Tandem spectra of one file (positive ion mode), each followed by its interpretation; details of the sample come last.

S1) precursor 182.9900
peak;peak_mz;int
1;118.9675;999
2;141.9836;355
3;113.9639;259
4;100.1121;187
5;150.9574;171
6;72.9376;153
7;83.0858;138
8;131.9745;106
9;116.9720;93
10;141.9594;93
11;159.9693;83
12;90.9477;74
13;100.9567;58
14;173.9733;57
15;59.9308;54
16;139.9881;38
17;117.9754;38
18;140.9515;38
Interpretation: Reads as inorganic or metal-containing ion. It comes off at 7.4 min.

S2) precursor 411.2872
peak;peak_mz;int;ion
1;411.2875;999;precursor
2;327.2303;124;C20H32NaO2+ loss of C5H8O
3;259.1676;107;C15H24NaO2+ loss of C10H16O
4;80.9481;31;
5;110.0266;15;
6;50.9083;13;
Interpretation: Likely formula C25H40O3 ([M+Na]+, ion C25H40NaO3+). Likely class: Prenol lipids. A better scan would help confirm this. It comes off at 7.4 min.
Possible structures for C25H40O3 [M+Na]+ (probability): CCC1CC(CC)C2C3CC(CC3C(=O)OCOCC3(C)CC4CCC3C4)C12, p=0.09; CCC1CC(CC)C2C3CC(CC3C(=O)OCOC3(CC)CC4CCC3C4)C12, p=0.08; none of these, p=0.83

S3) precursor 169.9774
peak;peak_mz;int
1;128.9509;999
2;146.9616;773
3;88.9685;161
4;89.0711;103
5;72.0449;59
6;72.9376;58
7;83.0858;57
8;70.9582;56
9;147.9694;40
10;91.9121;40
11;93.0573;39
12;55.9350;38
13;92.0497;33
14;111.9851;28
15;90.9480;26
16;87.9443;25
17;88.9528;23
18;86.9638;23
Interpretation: Reads as inorganic or metal-containing ion. It comes off at 7.0 min.

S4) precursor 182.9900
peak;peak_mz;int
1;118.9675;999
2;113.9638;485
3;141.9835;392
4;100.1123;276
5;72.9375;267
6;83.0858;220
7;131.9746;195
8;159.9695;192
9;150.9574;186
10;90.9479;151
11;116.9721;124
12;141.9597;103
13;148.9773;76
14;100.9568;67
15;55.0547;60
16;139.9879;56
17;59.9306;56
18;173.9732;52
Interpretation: Reads as inorganic or metal-containing ion. It comes off at 6.8 min.

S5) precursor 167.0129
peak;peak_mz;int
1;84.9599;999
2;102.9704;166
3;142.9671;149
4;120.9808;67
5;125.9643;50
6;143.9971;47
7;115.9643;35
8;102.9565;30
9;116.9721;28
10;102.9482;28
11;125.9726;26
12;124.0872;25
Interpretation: Reads as inorganic or metal-containing ion. It comes off at 7.4 min.

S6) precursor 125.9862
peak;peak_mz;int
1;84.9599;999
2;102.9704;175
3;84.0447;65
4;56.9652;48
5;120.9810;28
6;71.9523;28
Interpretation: Reads as calcium adduct ion (CaC3H4NO2+). It comes off at 7.3 min.

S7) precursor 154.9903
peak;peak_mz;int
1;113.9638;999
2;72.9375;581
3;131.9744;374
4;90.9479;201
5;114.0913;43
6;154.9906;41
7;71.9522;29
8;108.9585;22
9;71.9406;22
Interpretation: Reads as inorganic or metal-containing ion. It comes off at 7.4 min.

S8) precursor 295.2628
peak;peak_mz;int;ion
1;245.2267;999;C18H29+ loss of CH6O2
2;263.2371;776;C18H31O+ loss of CH4O
3;95.0856;750;C7H11+
4;69.0703;661;C5H9+
5;83.0858;638;C6H11+
6;81.0701;619;C6H9+
7;109.1013;608;C8H13+ loss of C11H22O2
8;97.1013;607;C7H13+ loss of C12H22O2
9;90.9767;389;
10;133.1014;375;C10H13+ loss of C9H22O2
11;149.1326;364;C11H17+ loss of C8H18O2
12;121.1013;355;C9H13+ loss of C10H22O2
13;123.1169;345;C9H15+ loss of C10H20O2
14;67.0546;328;C5H7+
15;147.1170;324;C11H15+ loss of C8H20O2
16;135.1170;314;C10H15+ loss of C9H20O2
17;161.1329;304;C12H17+ loss of C7H18O2
18;107.0855;277;C8H11+ loss of C11H24O2
Interpretation: Tentatively the lipid FA 18:1;O methyl ester (C19H36O3, [M+H-H2O]+). It comes off at 7.5 min.

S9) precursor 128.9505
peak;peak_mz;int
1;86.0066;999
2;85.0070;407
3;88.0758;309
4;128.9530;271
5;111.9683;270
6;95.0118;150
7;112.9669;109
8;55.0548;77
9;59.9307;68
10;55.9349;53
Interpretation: Reads as inorganic or metal-containing ion. A better scan would help confirm this. It comes off at 7.0 min.

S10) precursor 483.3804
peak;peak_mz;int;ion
1;483.3834;999;precursor
2;313.2495;156;C20H34NaO+ loss of C10H18O2
3;331.2604;146;C20H36NaO2+ loss of C10H16O
4;193.1201;134;C10H18NaO2+
5;90.9767;20;
6;64.9778;17;
7;89.0601;15;
8;175.1110;14;
9;332.1491;14;
10;459.0430;12;
11;192.1084;12;
12;337.7723;12;
13;79.9386;10;
Interpretation: Ion formula probably C30H52NaO3+. A better scan would help confirm this. It comes off at 7.4 min.

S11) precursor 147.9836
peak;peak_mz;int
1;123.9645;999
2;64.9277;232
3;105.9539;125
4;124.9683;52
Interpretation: Reads as inorganic or metal-containing ion. It comes off at 7.0 min.

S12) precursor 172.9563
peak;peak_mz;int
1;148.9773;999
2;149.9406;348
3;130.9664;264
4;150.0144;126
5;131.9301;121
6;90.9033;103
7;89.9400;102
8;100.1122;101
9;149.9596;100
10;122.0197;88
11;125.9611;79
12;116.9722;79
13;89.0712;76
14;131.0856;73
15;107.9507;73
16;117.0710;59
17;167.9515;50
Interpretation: Reads as inorganic or metal-containing ion. It comes off at 7.3 min.

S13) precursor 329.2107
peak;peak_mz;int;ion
1;187.1120;999;C13H15O+ loss of C8H14O2
2;329.2104;173;precursor
3;90.9770;169;
4;220.9353;79;
5;213.1262;53;
6;95.0163;37;
7;108.9896;36;
Interpretation: Likely formula C21H28O3 ([M+H]+, ion C21H29O3+). Likely class: Prenol lipids. A better scan would help confirm this. It comes off at 7.0 min.
Possible structures for C21H28O3 [M+H]+ (probability): methyl 7-oxodehydroabietate, COC(=O)C1(C)CCCC2(C)c3ccc(C(C)C)cc3C(=O)CC12, p=0.44; COC(=O)C1(C)CCCC2(C)c3cc(O)c(C(C)C)cc3C=CC12, p=0.09; C=C(C)c1cc(O)cc2c1CCC1C(C)(C(=O)OC)CCCC21C, p=0.08; none of these, p=0.39

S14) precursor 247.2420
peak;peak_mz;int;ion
1;247.2424;999;precursor
2;124.0871;914;
3;121.1011;499;C9H13+ loss of C9H18
4;149.1329;415;C11H17+ loss of C7H14
5;81.0701;315;C6H9+ loss of C12H22
6;95.0857;311;C7H11+ loss of C11H20
7;135.1167;303;C10H15+ loss of C8H16
8;93.0701;263;C7H9+ loss of C11H22
9;107.0859;259;C8H11+ loss of C10H20
10;163.1485;234;C12H19+ loss of C6H12
11;67.0547;178;C5H7+ loss of C13H24
12;177.1636;120;C13H21+ loss of C5H10
13;109.1015;109;C8H13+ loss of C10H18
14;123.1169;99;C9H15+ loss of C9H16
15;79.0545;69;C6H7+ loss of C12H24
16;191.1794;60;C14H23+ loss of C4H8
17;69.0705;56;C5H9+ loss of C13H22
18;75.9928;51;
Interpretation: The ion is C18H31+. It comes off at 6.9 min.
Possible structures (probability): octadeca-7,9,12-trien-6-ol, CCCCCC=CCC=CC=CC(O)CCCCC as [M+H-H2O]+, p=0.16; octadeca-9,12,15-trien-8-ol, CCC=CCC=CCC=CC(O)CCCCCCC as [M+H-H2O]+, p=0.08; octadeca-3,6,9,12-tetraene, CCC=CCC=CCC=CCC=CCCCCC as [M+H]+, p=0.06; none of these, p=0.70

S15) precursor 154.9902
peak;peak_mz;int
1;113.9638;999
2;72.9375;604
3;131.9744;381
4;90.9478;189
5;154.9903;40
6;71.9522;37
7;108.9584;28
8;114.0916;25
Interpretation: Reads as inorganic or metal-containing ion. It comes off at 6.9 min.

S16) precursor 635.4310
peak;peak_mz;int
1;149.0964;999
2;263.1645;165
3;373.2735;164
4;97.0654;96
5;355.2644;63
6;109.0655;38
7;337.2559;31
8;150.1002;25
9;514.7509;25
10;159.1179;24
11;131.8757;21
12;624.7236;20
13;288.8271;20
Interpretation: Fragments with one fitting formula: 149.0964 C10H13O+, 97.0654 C6H9O+. It comes off at 6.9 min.

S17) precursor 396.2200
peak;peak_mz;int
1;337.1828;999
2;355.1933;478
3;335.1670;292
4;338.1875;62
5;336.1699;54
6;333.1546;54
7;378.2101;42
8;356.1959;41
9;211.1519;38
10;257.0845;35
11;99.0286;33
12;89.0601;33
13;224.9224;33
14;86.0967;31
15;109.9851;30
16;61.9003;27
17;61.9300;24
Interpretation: Tentative formulas, best first: C21H34NO4S+ 0.77. Top candidate: [M+H]+ of C21H33NO4S. If C21H34NO4S+: fragments: 378.2101 C21H32NO3S+, 355.1933 C19H31O4S+, 337.1828 C19H29O3S+, 335.1670 C19H27O3S+. It comes off at 7.0 min.

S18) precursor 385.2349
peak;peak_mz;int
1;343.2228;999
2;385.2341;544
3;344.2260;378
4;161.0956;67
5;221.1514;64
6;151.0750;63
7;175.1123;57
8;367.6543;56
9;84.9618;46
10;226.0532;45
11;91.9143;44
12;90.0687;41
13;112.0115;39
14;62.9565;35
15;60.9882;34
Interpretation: Ion formula probably C22H34NaO4+. It comes off at 7.2 min.

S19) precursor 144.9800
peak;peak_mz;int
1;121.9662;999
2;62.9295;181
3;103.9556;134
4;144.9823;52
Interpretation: Reads as inorganic or metal-containing ion. A better scan would help confirm this. It comes off at 6.9 min.

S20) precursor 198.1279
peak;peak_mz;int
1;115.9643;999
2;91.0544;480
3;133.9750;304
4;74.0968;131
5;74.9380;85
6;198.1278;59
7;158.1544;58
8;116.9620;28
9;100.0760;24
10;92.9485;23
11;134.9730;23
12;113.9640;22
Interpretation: The ion is C14H16N+. Some main peaks are unassigned, so the spectrum may be mixed. It comes off at 7.3 min.

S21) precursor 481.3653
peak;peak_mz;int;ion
1;481.3660;999;precursor
2;191.1046;253;C10H16NaO2+
3;329.2451;143;C20H34NaO2+ loss of C10H16O
4;313.2506;54;C20H34NaO+ loss of C10H16O2
5;91.9136;18;
6;397.3096;17;
7;137.9730;14;
8;330.2477;14;
9;133.0855;11;
Interpretation: Likely formula C30H50O3 ([M+Na]+, ion C30H50NaO3+). It comes off at 7.3 min.

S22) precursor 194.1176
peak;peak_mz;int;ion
1;194.1178;999;precursor
2;135.0442;613;C8H7O2+ loss of C3H9N
3;58.0657;193;C3H8N+ loss of C8H8O2
4;71.9523;115;
5;111.9685;105;
6;112.9670;72;
7;129.9790;60;
8;148.9773;49;
9;130.9891;47;
10;107.0493;40;C7H7O+ loss of C4H9NO
11;112.9787;35;
12;70.9422;30;
13;130.9774;30;
14;111.9847;28;
15;136.0473;19;
16;130.9669;17;
Interpretation: Likely formula C11H16NO2 ([M]+, ion C11H16NO2+). It comes off at 7.2 min.
Possible structures for C11H16NO2 [M]+ (probability): (4-carboxyphenyl)methyl-trimethylazanium, C[N+](C)(C)Cc1ccc(C(=O)O)cc1, p=0.53; none of these, p=0.47

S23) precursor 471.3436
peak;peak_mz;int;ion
1;471.3449;999;precursor
2;321.2760;139;C19H38NaO2+ loss of C9H10O2
3;322.2809;81;
4;165.0915;62;C10H13O2+
5;370.2801;33;
6;57.9045;13;
Interpretation: Ion formula probably C28H48NaO4+. This ion alone may not settle the call. It comes off at 7.5 min.

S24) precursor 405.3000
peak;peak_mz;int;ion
1;151.0756;999;C9H11O2+
2;191.1066;196;C12H15O2+
3;205.1230;124;C13H17O2+
4;64.9778;114;
5;152.0787;54;
6;163.8551;33;
7;315.2550;32;
8;194.9930;31;
9;91.9139;29;
10;386.2797;27;
11;144.9533;26;
12;134.0639;26;
13;106.8858;24;
Interpretation: Tentatively 11'-Carboxy-gamma-chromanol, Cc1c(O)cc2c(c1C)OC(C)(CCCC(C)CCCC(C)CCC(=O)O)CC2 or a related isomer (C25H40O4, [M+H]+). Likely class: Prenol lipids. It comes off at 7.4 min.
Possible structures for C25H40O4 [M+H]+ (probability): 11'-Carboxy-gamma-chromanol, Cc1c(O)cc2c(c1C)OC(C)(CCCC(C)CCCC(C)CCC(=O)O)CC2, p=0.70; none of these, p=0.30

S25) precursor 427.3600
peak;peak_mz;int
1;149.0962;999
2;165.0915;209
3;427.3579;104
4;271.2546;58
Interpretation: Ion formula probably C25H48NO4+. What was isolated is the M+1 isotope of that ion. It comes off at 6.9 min.

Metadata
Organism: Rattus norvegicus
Mass spectrometer: Q Exactive
Preparation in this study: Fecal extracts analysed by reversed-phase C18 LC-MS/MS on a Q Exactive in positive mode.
Run details: material: feces; setting: normal light-dark cycle; treatment: prebiotic diet
Dataset: ONR Primary - Rat - fecal
Accession: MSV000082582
